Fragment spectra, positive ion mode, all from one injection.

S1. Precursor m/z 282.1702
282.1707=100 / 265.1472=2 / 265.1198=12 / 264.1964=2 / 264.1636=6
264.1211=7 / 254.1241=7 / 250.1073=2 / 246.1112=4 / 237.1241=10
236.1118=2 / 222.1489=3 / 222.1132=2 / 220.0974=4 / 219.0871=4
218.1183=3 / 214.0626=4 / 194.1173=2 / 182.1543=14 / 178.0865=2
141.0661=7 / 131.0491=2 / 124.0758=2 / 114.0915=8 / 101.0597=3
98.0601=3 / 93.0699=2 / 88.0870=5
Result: C15H24NO4+; most likely C15H23NO4 as [M+H]+. No structure assigned. Retention time: 154 s.

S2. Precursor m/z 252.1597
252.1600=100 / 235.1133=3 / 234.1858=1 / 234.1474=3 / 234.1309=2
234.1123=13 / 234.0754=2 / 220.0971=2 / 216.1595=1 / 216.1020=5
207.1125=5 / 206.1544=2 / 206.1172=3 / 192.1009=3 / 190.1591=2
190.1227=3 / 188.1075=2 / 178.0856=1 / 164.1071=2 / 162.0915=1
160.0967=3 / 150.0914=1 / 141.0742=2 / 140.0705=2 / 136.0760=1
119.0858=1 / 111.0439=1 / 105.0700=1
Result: Best ion formula, uncertain: C14H22NO3+. Retention time: 159 s.

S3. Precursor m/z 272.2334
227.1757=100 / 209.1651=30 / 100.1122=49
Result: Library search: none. Ranked ion formulas (unconfirmed): C14H30N3O2+, score 0.80. Top candidate: [M+H]+ of C14H29N3O2. Under C14H30N3O2+: peaks explained: 227.1757 C12H23N2O2+, 209.1651 C12H21N2O+, 100.1122 C6H14N+. Mass differences fit C2H7N to 227.1757. Retention time: 160 s.

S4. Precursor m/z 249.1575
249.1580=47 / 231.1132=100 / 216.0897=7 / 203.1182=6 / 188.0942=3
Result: Composition C12H22N2NaO2+; not identified further. Another ion of the same compound would help confirm this. Much of the strong signal is not assigned to this ion. Retention time: 161 s.

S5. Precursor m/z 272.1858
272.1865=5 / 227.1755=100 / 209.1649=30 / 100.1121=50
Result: Best ion formula, uncertain: C14H26NO4+. Another ion of the same compound would help confirm this. Much of the strong signal is not assigned to this ion. Retention time: 161 s.

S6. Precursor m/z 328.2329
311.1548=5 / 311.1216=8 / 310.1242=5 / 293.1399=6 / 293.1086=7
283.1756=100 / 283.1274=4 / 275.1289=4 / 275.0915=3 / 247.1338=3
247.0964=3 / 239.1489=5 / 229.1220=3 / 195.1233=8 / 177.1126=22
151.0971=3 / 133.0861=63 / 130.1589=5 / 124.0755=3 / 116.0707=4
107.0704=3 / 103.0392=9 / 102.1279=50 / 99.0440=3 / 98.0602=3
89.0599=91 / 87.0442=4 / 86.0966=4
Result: Best ion formula, uncertain: C14H34NO7+. Likely class: Organooxygen compounds. (p = 0.90). Retention time: 162 s.
Peaks: 283.1756 C12H27O7+ (C2H7N lost); 239.1489 C10H23O6+ (C4H11NO lost); 195.1233 C8H19O5+ (C6H15NO2 lost); 177.1126 C8H17O4+ (C6H17NO3 lost); 103.0392 C4H7O3+; 89.0599 C4H9O2+; 87.0442 C4H7O2+

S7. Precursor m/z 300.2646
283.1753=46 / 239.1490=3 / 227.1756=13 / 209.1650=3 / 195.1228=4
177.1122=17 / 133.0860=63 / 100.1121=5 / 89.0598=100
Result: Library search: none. No formula scored well. By mass alone: 89.0598 C4H9O2+. Commonly read as 89.0598 (polyethylene glycol unit), though other structures fit. Retention time: 163 s.

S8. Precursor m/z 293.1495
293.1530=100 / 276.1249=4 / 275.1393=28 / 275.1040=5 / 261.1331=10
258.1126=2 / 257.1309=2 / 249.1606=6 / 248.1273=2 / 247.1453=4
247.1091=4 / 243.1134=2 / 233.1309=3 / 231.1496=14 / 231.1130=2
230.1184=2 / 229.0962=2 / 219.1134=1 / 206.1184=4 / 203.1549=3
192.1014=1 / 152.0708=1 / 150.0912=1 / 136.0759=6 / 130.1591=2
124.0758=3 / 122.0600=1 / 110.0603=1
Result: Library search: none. No formula scored well. Mass differences fit H2O to 275.1393, CO2 to 249.1606, CH2O2 to 247.1453. By mass alone: 136.0759 C8H10NO+, 124.0758 C7H10NO+. Commonly read as 136.0759 (tyrosine immonium), though other structures fit. Retention time: 164 s.

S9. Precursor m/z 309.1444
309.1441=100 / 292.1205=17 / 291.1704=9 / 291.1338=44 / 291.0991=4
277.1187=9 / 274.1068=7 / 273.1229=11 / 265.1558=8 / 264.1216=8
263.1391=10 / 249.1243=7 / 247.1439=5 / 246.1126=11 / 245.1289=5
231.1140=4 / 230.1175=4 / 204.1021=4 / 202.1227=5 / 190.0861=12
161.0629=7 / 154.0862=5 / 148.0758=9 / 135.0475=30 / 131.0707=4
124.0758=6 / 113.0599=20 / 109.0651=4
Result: Composition C15H21N2O5+; not identified further. This scan alone may not settle the call. (p = 0.97). Retention time: 165 s.
Peaks: 309.1441 precursor; 291.1338 C15H19N2O4+ (H2O lost); 277.1187 C14H17N2O4+ (CH4O lost); 274.1068 C15H16NO4+ (H2O + NH3 lost); 273.1229 C15H17N2O3+ (2 H2O lost); 265.1558 C14H21N2O3+ (CO2 lost); 263.1391 C14H19N2O3+ (CH2O2 lost); 249.1243 C13H17N2O3+ (C2H4O2 lost); 247.1439 C14H19N2O2+ (CH2O3 lost); 246.1126 C14H16NO3+ (CH5NO2 lost); 245.1289 C14H17N2O2+ (CH2O2 + H2O lost); 231.1140 C13H15N2O2+ (C2H6O3 lost); 230.1175 C14H16NO2+ (CH5NO3 lost); 204.1021 C12H14NO2+ (C3H7NO3 lost); 202.1227 C13H16NO+ (C2H5NO4 lost); 190.0861 C11H12NO2+ (C4H9NO3 lost); 154.0862 C8H12NO2+ (C7H9NO3 lost); 148.0758 C9H10NO+ (C6H11NO4 lost); 131.0707 C6H11O3+ (C9H10N2O2 lost); 124.0758 C7H10NO+ (C8H11NO4 lost); 113.0599 C6H9O2+ (C9H12N2O3 lost); 109.0651 C7H9O+

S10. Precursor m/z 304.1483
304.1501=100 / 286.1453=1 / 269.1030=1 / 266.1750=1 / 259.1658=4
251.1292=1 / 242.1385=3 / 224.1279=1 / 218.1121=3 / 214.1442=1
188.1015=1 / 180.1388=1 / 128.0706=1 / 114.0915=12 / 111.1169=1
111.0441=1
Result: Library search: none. No formula scored well. By mass alone: 114.0915 C6H12NO+, 111.1169 C8H15+. Retention time: 168 s.

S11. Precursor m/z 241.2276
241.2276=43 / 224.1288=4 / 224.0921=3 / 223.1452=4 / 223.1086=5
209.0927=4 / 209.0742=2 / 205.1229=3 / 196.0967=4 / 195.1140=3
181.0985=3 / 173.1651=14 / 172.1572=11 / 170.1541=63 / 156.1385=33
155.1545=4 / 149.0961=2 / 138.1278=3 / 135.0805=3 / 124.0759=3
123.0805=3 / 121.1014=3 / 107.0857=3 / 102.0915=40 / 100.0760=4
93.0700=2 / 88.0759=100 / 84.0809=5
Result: Composition C14H29N2O+; not identified further. This scan alone may not settle the call. (p = 0.90). Retention time: 169 s.
Peaks: 241.2276 precursor; 173.1651 C9H21N2O+ (C5H8 lost); 170.1541 C10H20NO+ (C4H9N lost); 156.1385 C9H18NO+ (C5H11N lost); 102.0915 C5H12NO+ (C9H17N lost); 88.0759 C4H10NO+ (C10H19N lost); 84.0809 C5H10N+ (C9H19NO lost)

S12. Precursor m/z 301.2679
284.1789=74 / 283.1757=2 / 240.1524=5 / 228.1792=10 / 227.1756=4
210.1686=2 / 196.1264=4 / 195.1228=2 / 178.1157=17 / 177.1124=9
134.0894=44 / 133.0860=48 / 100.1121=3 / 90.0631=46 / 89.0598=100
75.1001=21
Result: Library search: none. No formula scored well. By mass alone: 89.0598 C4H9O2+. Commonly read as 89.0598 (polyethylene glycol unit), though other structures fit. Retention time: 169 s.

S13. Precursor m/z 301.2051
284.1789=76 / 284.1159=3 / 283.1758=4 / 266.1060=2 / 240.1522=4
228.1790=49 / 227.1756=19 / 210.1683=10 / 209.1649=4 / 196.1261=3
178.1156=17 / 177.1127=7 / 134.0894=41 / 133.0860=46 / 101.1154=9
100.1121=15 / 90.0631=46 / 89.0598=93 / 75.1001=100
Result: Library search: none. No formula scored well. Mass differences fit NH3 to 284.1789. By mass alone: 100.1121 C6H14N+, 89.0598 C4H9O2+. Commonly read as 89.0598 (polyethylene glycol unit), though other structures fit. Retention time: 171 s.

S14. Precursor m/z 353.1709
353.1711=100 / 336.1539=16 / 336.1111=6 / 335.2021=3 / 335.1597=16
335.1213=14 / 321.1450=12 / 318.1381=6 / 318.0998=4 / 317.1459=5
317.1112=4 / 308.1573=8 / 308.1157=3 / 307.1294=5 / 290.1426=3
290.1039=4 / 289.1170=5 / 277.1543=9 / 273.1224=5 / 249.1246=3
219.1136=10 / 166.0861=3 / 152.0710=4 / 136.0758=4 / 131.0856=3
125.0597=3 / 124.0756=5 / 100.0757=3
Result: C17H25N2O6+; most likely C17H24N2O6 as [M+H]+. No structure assigned. This scan alone may not settle the call. (p = 0.76). Retention time: 175 s.
Peaks: 353.1711 precursor; 335.1597 C17H23N2O5+ (H2O lost); 321.1450 C16H21N2O5+ (CH4O lost); 307.1294 C15H19N2O5+ (C2H6O lost); 277.1543 C15H21N2O3+ (C2H4O3 lost); 249.1246 C13H17N2O3+ (C4H8O3 lost); 219.1136 C12H15N2O2+ (C5H10O4 lost); 166.0861 C9H12NO2+ (C8H13NO4 lost); 152.0710 C8H10NO2+; 136.0758 C8H10NO+; 131.0856 C10H11+; 125.0597 C7H9O2+; 124.0756 C7H10NO+; 100.0757 C5H10NO+

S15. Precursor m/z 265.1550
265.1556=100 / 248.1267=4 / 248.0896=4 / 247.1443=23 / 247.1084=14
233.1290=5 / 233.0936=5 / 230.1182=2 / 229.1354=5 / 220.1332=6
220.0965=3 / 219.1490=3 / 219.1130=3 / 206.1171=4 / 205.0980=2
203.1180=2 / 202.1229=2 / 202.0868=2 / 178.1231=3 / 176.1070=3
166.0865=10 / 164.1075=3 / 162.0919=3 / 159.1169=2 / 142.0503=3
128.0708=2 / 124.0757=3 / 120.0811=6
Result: C14H21N2O3+; most likely C14H20N2O3 as [M+H]+. No structure assigned. (p = 0.85). Retention time: 178 s.
Peaks: 265.1556 precursor; 247.1443 C14H19N2O2+ (H2O lost); 233.1290 C13H17N2O2+ (CH4O lost); 230.1182 C14H16NO2+ (H2O + NH3 lost); 220.1332 C13H18NO2+ (CH3NO lost); 220.0965 C12H14NO3+ (C2H7N lost); 219.1490 C13H19N2O+ (CH2O2 lost); 219.1130 C12H15N2O2+ (C2H6O lost); 206.1171 C12H16NO2+ (C2H5NO lost); 205.0980 C11H13N2O2+ (C3H8O lost); 203.1180 C12H15N2O+ (C2H6O2 lost); 202.1229 C13H16NO+ (CH5NO2 lost); 202.0868 C12H12NO2+ (C2H9NO lost); 178.1231 C11H16NO+ (C3H5NO2 lost); 176.1070 C11H14NO+ (C3H7NO2 lost); 166.0865 C9H12NO2+ (C5H9NO lost); 164.1075 C10H14NO+ (C4H7NO2 lost); 162.0919 C10H12NO+ (C4H9NO2 lost); 159.1169 C12H15+ (C2H6N2O3 lost); 142.0503 C6H8NO3+ (C8H13N lost); 128.0708 C6H10NO2+ (C8H11NO lost); 124.0757 C7H10NO+ (C7H11NO2 lost); 120.0811 C8H10N+ (C6H11NO3 lost)

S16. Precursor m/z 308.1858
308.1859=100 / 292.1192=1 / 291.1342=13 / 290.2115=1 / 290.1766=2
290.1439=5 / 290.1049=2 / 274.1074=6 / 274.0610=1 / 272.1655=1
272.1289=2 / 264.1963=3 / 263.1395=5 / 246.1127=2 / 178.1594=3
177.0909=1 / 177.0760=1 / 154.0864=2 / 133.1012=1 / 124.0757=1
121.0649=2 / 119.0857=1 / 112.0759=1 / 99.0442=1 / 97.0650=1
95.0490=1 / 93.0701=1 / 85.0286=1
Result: Composition C17H26NO4+; not identified further. Another ion of the same compound would help confirm this. Retention time: 181 s.

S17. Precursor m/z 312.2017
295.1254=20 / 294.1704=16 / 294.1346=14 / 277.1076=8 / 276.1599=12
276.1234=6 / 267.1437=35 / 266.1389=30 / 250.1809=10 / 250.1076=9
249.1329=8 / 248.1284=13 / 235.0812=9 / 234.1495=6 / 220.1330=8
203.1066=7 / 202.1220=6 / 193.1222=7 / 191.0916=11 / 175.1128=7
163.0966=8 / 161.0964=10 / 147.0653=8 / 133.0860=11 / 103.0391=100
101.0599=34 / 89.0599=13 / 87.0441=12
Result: C13H30NO7+; most likely C13H26O7 as [M+NH4]+. No structure assigned. This scan alone may not settle the call. (p = 0.92). Retention time: 182 s.
Structure candidates for C13H26O7 [M+NH4]+, most likely first: CC(=O)COCCOCCOCCOCCOCCO 0.21; not listed 0.79
Peaks: 267.1437 C11H23O7+ (C2H7N lost); 249.1329 C11H21O6+ (C2H9NO lost); 193.1222 C12H17O2+ (CH13NO5 lost); 163.0966 C7H15O4+ (C6H15NO3 lost); 161.0964 C11H13O+ (C2H17NO6 lost); 147.0653 C6H11O4+ (C7H19NO3 lost); 103.0391 C4H7O3+; 101.0599 C5H9O2+; 89.0599 C4H9O2+; 87.0441 C4H7O2+

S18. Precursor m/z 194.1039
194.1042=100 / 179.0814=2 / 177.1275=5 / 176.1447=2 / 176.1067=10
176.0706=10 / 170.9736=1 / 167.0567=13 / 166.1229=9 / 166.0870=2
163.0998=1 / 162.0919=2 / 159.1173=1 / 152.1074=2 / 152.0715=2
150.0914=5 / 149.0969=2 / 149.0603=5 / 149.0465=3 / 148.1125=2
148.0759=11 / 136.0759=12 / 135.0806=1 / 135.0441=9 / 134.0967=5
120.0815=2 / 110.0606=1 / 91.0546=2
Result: Best ion formula, uncertain: C8H12N5O+. The call may need more than this one scan. Retention time: 185 s.

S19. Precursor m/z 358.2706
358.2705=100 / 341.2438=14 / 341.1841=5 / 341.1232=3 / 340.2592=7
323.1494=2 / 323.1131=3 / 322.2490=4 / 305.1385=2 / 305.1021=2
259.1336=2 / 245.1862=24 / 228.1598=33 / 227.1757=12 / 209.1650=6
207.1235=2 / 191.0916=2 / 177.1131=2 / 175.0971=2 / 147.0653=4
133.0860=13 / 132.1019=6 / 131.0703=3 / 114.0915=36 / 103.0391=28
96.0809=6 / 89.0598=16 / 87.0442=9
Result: [M+H]+ of C18H35N3O4; best candidate, uncertain: 6-[6-(6-aminohexanoylamino)hexanoylamino]hexanoic acid, NCCCCCC(=O)NCCCCCC(=O)NCCCCCC(=O)O. (p = 0.67). Retention time: 188 s.
Structure candidates for C18H35N3O4 [M+H]+, most likely first: 6-[6-(6-aminohexanoylamino)hexanoylamino]hexanoic acid, NCCCCCC(=O)NCCCCCC(=O)NCCCCCC(=O)O 0.67; not listed 0.33
Peaks: 358.2705 precursor; 341.2438 C18H33N2O4+ (NH3 lost); 340.2592 C18H34N3O3+ (H2O lost); 322.2490 C18H32N3O2+ (2 H2O lost); 245.1862 C12H25N2O3+ (C6H11NO lost); 228.1598 C12H22NO3+ (C6H14N2O lost); 227.1757 C12H23N2O2+ (C6H13NO2 lost); 209.1650 C12H21N2O+ (C6H15NO3 lost); 175.0971 C8H15O4+ (C10H21N3 lost); 147.0653 C6H11O4+; 132.1019 C6H14NO2+; 131.0703 C6H11O3+; 114.0915 C6H12NO+; 103.0391 C4H7O3+; 96.0809 C6H10N+; 87.0442 C4H7O2+

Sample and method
Source given for the study: Ocean Environmental Samples
Mass spectrometer: Q Exactive
Sample: method: Q Exactive
Title: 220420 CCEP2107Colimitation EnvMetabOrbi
Tags: Ocean
Accession: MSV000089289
